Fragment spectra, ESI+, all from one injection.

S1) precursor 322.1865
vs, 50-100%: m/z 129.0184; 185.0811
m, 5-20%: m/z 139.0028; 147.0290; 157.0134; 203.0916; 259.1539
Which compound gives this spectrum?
Small ions: 147.0290 C5H7O5+. No confident formula. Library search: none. Elutes at 8.6 min.

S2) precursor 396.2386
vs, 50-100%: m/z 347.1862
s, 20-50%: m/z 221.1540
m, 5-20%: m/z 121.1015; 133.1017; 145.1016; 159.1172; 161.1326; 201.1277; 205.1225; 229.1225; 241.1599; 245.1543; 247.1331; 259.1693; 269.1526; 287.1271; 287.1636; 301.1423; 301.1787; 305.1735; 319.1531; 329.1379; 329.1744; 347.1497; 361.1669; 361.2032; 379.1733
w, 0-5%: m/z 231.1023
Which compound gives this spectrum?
Small ions: 161.1326 C12H17+, 159.1172 C12H15+, 145.1016 C11H13+, 133.1017 C10H13+, 121.1015 C9H13+. No confident formula. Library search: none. Elutes at 8.6 min.

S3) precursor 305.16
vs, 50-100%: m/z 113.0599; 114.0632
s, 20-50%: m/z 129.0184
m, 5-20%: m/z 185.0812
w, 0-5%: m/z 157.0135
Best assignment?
Small ions: 129.0184 C5H5O4+, 113.0599 C6H9O2+. No confident formula. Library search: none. Elutes at 8.6 min.

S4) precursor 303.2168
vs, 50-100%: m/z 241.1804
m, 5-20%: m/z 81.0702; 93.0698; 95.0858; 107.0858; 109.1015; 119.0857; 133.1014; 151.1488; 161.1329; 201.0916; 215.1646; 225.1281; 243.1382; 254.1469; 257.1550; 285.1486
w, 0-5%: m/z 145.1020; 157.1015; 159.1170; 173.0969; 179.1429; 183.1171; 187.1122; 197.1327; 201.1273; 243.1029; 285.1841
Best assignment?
Small ions: 151.1488 C11H19+, 109.1015 C8H13+, 95.0858 C7H11+, 93.0698 C7H9+, 81.0702 C6H9+. No confident formula. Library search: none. Elutes at 8.7 min.

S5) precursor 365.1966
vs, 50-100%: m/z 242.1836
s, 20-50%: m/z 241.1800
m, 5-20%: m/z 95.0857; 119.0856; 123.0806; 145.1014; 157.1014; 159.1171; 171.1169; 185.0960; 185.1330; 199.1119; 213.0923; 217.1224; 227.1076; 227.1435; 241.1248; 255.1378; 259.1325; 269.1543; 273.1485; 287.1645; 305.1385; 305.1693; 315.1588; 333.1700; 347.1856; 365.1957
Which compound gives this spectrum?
Small ions: 171.1169 C13H15+, 159.1171 C12H15+, 157.1014 C12H13+, 145.1014 C11H13+, 123.0806 C8H11O+, 119.0856 C9H11+, 95.0857 C7H11+. No confident formula. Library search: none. Elutes at 8.7 min.

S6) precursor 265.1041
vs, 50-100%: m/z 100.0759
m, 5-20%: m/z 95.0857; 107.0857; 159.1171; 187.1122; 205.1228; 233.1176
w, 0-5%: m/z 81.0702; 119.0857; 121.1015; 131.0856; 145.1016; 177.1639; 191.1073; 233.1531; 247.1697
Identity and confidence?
Small ions: 107.0857 C8H11+, 100.0759 C5H10NO+, 95.0857 C7H11+. No confident formula. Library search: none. Elutes at 8.8 min.

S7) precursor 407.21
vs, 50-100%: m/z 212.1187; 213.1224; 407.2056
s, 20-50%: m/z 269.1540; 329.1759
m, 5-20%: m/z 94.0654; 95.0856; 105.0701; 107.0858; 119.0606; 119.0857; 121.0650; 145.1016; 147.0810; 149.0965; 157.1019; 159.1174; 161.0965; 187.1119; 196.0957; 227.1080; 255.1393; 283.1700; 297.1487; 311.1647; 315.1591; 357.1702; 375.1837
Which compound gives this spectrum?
Small ions: 159.1174 C12H15+, 157.1019 C12H13+, 149.0965 C10H13O+, 145.1016 C11H13+, 121.0650 C8H9O+, 119.0857 C9H11+, 119.0606 C7H7N2+, 107.0858 C8H11+, 105.0701 C8H9+, 95.0856 C7H11+, 94.0654 C6H8N+. No confident formula. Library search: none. Elutes at 8.8 min.

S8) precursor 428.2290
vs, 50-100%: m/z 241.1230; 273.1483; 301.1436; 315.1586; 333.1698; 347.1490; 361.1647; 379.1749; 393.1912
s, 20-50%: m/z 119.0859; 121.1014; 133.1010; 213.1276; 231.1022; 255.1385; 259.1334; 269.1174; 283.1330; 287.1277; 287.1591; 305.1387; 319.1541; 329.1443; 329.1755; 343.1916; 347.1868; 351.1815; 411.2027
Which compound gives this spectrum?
Small ions: 133.1010 C10H13+, 121.1014 C9H13+, 119.0859 C9H11+. No confident formula. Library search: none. Elutes at 8.8 min.

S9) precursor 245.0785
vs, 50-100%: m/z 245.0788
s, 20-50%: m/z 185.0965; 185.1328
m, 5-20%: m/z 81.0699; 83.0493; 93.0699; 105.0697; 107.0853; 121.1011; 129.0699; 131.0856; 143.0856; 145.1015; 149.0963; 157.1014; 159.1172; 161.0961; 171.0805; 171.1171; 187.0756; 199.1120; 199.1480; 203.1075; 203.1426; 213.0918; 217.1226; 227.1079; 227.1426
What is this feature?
Small ions: 149.0963 C10H13O+, 145.1015 C11H13+, 143.0856 C11H11+, 131.0856 C10H11+, 129.0699 C10H9+, 121.1011 C9H13+, 107.0853 C8H11+, 105.0697 C8H9+, 93.0699 C7H9+, 83.0493 C5H7O+, 81.0699 C6H9+. No confident formula. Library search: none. Elutes at 8.9 min.

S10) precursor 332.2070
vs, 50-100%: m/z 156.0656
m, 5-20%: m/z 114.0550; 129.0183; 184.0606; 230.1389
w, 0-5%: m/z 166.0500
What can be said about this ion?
Small ions: 156.0656 C7H10NO3+, 114.0550 C5H8NO2+. No confident formula. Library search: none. Elutes at 9.0 min.

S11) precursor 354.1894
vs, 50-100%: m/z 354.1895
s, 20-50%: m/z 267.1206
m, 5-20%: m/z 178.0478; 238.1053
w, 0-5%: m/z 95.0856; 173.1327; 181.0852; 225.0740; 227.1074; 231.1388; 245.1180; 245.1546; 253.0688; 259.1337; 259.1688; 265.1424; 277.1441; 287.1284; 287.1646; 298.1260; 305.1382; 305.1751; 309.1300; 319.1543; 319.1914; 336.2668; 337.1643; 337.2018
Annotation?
Small ions: 173.1327 C13H17+, 95.0856 C7H11+. No confident formula. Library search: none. Elutes at 9.0 min.

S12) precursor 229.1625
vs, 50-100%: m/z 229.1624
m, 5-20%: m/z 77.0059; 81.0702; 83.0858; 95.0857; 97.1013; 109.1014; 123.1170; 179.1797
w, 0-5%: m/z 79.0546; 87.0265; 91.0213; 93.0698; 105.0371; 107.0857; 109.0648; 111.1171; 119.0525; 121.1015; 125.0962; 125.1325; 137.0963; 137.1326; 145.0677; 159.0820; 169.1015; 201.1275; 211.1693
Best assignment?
Small ions: 137.1326 C10H17+, 125.0962 C8H13O+, 123.1170 C9H15+, 111.1171 C8H15+, 109.1014 C8H13+, 97.1013 C7H13+, 95.0857 C7H11+, 83.0858 C6H11+, 81.0702 C6H9+. No confident formula. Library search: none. Elutes at 9.0 min.

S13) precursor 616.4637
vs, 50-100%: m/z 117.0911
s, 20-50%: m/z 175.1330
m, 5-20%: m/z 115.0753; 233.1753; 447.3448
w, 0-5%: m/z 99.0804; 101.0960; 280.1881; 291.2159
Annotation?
Small ions: 117.0911 C6H13O2+, 115.0753 C6H11O2+. No confident formula. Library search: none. Elutes at 9.1 min.

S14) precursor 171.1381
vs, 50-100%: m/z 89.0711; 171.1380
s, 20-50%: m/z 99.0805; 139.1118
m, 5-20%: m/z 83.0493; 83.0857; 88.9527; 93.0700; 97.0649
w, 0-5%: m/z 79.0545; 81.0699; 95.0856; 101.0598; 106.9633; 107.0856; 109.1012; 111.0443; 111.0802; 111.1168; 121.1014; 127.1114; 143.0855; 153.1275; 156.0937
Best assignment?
Small ions: 153.1275 C10H17O+, 139.1118 C9H15O+, 111.1168 C8H15+, 109.1012 C8H13+, 99.0805 C6H11O+, 97.0649 C6H9O+, 95.0856 C7H11+, 83.0857 C6H11+, 83.0493 C5H7O+, 81.0699 C6H9+. No confident formula. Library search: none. Elutes at 9.1 min.

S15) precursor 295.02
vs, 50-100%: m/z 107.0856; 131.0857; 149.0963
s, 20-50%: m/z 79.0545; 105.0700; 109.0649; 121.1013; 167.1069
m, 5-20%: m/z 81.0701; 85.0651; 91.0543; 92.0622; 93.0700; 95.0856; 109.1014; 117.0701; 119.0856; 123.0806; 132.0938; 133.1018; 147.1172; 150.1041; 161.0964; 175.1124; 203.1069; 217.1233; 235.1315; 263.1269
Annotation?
Small ions: 109.0649 C7H9O+, 93.0700 C7H9+, 91.0543 C7H7+, 85.0651 C5H9O+, 81.0701 C6H9+, 79.0545 C6H7+. Commonly read as 91.0543 (benzyl or tropylium), though other structures fit. No confident formula. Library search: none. Elutes at 9.2 min.

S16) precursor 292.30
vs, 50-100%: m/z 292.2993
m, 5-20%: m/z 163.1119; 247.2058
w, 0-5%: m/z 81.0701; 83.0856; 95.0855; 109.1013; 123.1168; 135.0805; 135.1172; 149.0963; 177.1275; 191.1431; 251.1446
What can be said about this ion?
Small ions: 123.1168 C9H15+, 109.1013 C8H13+, 95.0855 C7H11+, 81.0701 C6H9+. No confident formula. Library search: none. Elutes at 9.2 min.

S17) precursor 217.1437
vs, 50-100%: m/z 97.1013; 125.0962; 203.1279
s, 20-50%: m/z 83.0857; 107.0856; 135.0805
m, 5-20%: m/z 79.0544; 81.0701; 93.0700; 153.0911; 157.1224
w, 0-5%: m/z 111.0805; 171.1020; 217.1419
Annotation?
Small ions: 157.1224 C9H17O2+, 125.0962 C8H13O+, 97.1013 C7H13+, 83.0857 C6H11+, 81.0701 C6H9+. No confident formula. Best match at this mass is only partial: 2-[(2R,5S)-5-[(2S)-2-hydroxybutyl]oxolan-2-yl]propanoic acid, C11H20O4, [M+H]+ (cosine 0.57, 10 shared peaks). Elutes at 9.3 min.

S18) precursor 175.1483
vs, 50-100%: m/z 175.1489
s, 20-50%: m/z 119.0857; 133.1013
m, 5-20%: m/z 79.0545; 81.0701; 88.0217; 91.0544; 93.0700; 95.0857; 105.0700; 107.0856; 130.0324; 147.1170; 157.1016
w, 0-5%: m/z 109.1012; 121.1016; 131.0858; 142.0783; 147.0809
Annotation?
Small ions: 147.1170 C11H15+, 133.1013 C10H13+, 131.0858 C10H11+, 119.0857 C9H11+, 109.1012 C8H13+, 107.0856 C8H11+, 105.0700 C8H9+, 95.0857 C7H11+, 93.0700 C7H9+, 91.0544 C7H7+, 81.0701 C6H9+, 79.0545 C6H7+. Commonly read as 91.0544 (benzyl or tropylium), though other structures fit. No confident formula. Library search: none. Elutes at 9.3 min.

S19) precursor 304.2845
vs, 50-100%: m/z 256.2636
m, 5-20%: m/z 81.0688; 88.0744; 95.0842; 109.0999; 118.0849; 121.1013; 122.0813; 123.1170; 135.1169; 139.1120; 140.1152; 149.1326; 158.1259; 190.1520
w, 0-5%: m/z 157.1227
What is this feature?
Small ions: 122.0813 C4H12NO3+. No confident formula. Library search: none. Elutes at 9.4 min.

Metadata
Source given for the study: environmental samples
Mass spectrometer: Q Exactive
Study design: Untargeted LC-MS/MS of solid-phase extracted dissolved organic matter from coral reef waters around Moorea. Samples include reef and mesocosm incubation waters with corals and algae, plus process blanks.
Extract: solid-phase extraction (PPL)
Material: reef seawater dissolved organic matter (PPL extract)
Setting: coral reef, Moorea
Title: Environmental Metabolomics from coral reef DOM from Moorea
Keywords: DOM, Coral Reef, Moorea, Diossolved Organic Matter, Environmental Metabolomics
